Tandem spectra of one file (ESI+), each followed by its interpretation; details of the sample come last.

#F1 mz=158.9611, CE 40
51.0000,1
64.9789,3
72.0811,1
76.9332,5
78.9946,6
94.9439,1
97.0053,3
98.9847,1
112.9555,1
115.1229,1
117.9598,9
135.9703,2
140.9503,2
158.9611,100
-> Composition CH5O5P2+; not identified further. This ion alone may not settle the call. Elutes at 12.4 min.

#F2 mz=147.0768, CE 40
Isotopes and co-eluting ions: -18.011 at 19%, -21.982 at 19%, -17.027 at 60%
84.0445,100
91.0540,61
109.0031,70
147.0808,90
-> Likely formula C5H10N2O3 ([M+H]+, ion C5H11N2O3+). Elutes at 12.4 min.

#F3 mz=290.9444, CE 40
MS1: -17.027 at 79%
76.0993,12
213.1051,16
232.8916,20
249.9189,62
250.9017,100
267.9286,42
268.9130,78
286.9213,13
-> Reads as inorganic or metal-containing ion. Elutes at 12.5 min.

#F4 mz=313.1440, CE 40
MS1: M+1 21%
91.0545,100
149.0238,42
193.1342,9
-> [M+H]+ of C19H20O4; probably Benzyl butyl phthalate, CCCCOC(=O)c1ccccc1C(=O)OCc1ccccc1 or a near isomer. Class: Benzene and substituted derivatives. Elutes at 12.5 min.
Peak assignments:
  m/z 149.0238 C8H5O3+ (loss of C11H16O)
  m/z 91.0545 C7H7+
Structure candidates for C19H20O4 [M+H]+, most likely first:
  Benzyl butyl phthalate, CCCCOC(=O)c1ccccc1C(=O)OCc1ccccc1: 86%
  something else: 14%

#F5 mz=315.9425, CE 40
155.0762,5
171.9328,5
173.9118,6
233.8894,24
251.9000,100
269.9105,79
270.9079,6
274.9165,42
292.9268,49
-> Reads as inorganic or metal-containing ion. Elutes at 12.5 min.

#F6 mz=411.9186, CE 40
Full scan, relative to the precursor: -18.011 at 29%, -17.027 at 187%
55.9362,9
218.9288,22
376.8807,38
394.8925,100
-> Reads as inorganic or metal-containing ion. Elutes at 12.5 min.

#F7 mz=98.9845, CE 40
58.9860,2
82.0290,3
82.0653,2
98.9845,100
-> Composition H4O4P+; not identified further. May be an in-source fragment. Elutes at 12.5 min.

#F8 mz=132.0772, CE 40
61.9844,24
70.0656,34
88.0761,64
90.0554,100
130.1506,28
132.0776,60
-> Likely formula C4H9N3O2 ([M+H]+, ion C4H10N3O2+). The spectrum may be mixed. Elutes at 12.5 min.

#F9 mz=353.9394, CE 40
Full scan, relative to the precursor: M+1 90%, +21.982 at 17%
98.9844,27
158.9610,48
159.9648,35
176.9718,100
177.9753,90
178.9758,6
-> Reads as inorganic or metal-containing ion. Elutes at 12.6 min.

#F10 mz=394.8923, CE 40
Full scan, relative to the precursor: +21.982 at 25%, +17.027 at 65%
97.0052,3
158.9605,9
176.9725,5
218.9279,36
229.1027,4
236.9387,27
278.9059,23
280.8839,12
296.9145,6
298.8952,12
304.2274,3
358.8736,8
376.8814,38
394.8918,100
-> Reads as inorganic or metal-containing ion. Elutes at 12.6 min.

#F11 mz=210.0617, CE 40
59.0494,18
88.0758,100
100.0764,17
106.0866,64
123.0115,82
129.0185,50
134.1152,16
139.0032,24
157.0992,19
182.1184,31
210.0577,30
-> Composition C6H12NO7+; not identified further. This scan alone may not settle the call. The spectrum may be mixed. Elutes at 12.6 min.
Peak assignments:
  m/z 129.0185 C5H5O4+ (loss of CH7NO3)
  m/z 59.0494 C3H7O+ (loss of C3H5NO6)

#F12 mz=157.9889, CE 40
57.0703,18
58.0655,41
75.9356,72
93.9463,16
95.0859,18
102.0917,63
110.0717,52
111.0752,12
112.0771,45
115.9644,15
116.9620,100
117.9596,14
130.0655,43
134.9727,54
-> Formula: undetermined. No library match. The spectrum may be mixed. Elutes at 12.7 min.

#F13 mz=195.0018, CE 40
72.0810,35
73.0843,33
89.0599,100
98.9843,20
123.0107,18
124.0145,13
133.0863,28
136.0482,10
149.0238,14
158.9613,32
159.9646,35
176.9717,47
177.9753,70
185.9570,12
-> Composition CH10NO6P2+; not identified further. What was isolated is the M+1 isotope of that ion. The spectrum may be mixed. Elutes at 12.7 min.

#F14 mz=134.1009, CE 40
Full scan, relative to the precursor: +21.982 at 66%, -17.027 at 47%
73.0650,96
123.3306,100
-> Best ion formula, uncertain: C5H13N2O2+. What was isolated is the M+1 isotope of that ion. Elutes at 12.8 min.

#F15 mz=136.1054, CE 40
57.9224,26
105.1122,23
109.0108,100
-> Best ion formula, uncertain: C6H15O3+. What was isolated is the M+1 isotope of that ion. The spectrum may be mixed. Elutes at 12.8 min.

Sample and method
Acquired on: Thermo Q Exactive HF-X Orbitrap
This injection: method: positive ion data-dependent MS/MS; run type: pooled QC; material: Blood (serum); chromatography: HILIC; SeQuant ZIC- pHILIC (150 x 2.1mm,5um)
Title: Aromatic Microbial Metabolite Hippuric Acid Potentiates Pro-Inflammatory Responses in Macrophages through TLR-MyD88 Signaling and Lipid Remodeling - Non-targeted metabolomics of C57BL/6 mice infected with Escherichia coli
